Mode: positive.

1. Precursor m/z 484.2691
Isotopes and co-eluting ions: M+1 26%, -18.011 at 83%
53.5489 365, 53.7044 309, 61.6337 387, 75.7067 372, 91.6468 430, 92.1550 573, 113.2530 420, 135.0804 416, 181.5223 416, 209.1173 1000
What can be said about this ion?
Tentative composition C28H38NO6+. Some main peaks are unassigned, so the spectrum may be mixed. Retention time: 77 s.

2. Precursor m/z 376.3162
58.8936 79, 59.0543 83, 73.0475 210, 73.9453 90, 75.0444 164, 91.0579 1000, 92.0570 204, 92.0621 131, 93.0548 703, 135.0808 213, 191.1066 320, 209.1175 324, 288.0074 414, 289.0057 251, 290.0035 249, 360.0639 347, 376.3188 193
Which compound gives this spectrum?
No confident match or formula. The spectrum may be mixed. Retention time: 110 s.

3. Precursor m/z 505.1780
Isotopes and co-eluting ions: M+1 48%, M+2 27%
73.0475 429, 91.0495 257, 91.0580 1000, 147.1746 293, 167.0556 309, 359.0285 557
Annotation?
Reads as siloxane background ion. Retention time: 176 s.

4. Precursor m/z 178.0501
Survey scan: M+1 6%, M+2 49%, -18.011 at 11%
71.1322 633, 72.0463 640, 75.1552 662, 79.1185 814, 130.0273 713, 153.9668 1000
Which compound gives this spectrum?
Tentative composition C9H8NO3+. Some main peaks are unassigned, so the spectrum may be mixed. Retention time: 289 s.

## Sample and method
Sample origin: Homo sapiens
Mass spectrometer: Thermo Scientific Q Exactive Orbitrap
Clinical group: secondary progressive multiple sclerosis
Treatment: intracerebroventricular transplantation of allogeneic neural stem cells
Material: cerebrospinal fluid
Time: 6 months after transplantation
Method: lipidomics positive mode
This injection: time group: FU6
Project: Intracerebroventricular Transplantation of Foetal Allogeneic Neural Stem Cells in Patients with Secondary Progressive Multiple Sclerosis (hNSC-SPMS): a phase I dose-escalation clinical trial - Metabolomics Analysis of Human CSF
